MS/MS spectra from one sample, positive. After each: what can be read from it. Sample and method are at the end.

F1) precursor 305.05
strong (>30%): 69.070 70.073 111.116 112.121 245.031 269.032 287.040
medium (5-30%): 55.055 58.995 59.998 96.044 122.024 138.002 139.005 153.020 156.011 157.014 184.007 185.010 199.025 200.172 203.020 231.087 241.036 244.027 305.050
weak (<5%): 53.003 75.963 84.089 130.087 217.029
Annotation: Low-mass fragments fit 96.044 C5H6NO+, 69.070 C5H9+, 55.055 C4H7+. No confident formula. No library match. RT = 14.5 min

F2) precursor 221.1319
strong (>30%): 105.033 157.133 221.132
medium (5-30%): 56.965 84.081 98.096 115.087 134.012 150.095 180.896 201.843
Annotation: Low-mass fragments fit 157.133 C8H17N2O+, 115.087 C5H11N2O+, 98.096 C6H12N+, 84.081 C5H10N+. No confident formula. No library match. RT = 14.5 min

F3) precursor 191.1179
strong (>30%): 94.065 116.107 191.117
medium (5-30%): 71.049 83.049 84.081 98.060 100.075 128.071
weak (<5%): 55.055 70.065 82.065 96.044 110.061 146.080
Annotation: Low-mass fragments fit 98.060 C5H8NO+, 94.065 C6H8N+, 84.081 C5H10N+, 83.049 C5H7O+, 71.049 C4H7O+. No confident formula. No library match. RT = 14.5 min

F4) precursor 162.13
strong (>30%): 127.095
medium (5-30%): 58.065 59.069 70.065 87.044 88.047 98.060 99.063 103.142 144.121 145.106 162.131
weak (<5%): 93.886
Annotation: Low-mass fragments fit 58.065 C3H8N+. No confident formula. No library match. RT = 14.6 min

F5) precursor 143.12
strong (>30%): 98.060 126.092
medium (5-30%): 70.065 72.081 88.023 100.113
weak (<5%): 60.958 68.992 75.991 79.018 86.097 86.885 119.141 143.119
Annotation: Low-mass fragments fit 126.092 C7H12NO+, 100.113 C6H14N+, 72.081 C4H10N+. No confident formula. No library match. RT = 14.6 min

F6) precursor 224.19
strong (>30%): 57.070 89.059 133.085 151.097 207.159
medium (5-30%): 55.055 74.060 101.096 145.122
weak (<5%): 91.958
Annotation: No confident formula. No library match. RT = 14.6 min

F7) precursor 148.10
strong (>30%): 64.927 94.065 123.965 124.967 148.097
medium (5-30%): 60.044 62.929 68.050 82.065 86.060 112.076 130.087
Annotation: Low-mass fragments fit 94.065 C6H8N+, 82.065 C5H8N+. No confident formula. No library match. RT = 14.7 min

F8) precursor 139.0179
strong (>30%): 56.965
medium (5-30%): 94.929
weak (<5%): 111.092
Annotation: Likely inorganic or metal-containing ion. RT = 14.8 min

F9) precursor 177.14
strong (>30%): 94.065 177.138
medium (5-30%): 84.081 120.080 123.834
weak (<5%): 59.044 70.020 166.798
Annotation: Low-mass fragments fit 94.065 C6H8N+, 84.081 C5H10N+. No confident formula. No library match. RT = 14.8 min

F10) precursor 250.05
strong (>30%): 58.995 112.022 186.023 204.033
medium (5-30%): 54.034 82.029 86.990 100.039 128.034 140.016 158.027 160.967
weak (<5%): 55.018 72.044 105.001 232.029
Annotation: Low-mass fragments fit 128.034 C5H6NO3+, 100.039 C4H6NO2+, 82.029 C4H4NO+, 54.034 C3H4N+. No confident formula. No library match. RT = 14.8 min

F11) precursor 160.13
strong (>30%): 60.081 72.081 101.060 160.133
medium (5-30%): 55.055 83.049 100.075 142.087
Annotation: Low-mass fragments fit 100.075 C5H10NO+. No confident formula. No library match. RT = 14.8 min

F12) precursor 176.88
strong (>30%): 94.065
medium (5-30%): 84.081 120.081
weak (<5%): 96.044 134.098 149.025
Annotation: No confident formula. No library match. RT = 14.9 min

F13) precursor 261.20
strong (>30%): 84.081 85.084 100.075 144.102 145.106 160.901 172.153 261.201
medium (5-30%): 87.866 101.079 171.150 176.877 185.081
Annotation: Best ion formula, uncertain: C12H26N3O3+. The selected precursor is its M+1 isotope peak. RT = 14.9 min

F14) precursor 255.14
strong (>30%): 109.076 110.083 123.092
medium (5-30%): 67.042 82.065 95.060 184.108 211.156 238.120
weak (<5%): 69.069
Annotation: No confident formula. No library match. RT = 14.9 min

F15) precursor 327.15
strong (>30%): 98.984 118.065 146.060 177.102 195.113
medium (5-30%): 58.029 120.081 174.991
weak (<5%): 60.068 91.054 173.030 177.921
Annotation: Low-mass fragments fit 118.065 C8H8N+, 58.029 C2H4NO+. No confident formula. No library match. RT = 15.0 min

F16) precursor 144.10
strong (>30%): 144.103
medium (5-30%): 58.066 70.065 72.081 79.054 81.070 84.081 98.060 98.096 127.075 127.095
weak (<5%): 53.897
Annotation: Low-mass fragments fit 127.075 C7H11O2+, 98.096 C6H12N+, 98.060 C5H8NO+, 72.081 C4H10N+, 70.065 C4H8N+. No confident formula. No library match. RT = 15.2 min

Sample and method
Organism or sample type: Homo sapiens
Instrument: Q Exactive
Run details: extract: chloroform/methanol/water (1:3:1); clinical group: resistant hypertension patients; smoking: Smoker; method: pHILIC, Q Exactive, positive mode MS/MS; material: urine
Project: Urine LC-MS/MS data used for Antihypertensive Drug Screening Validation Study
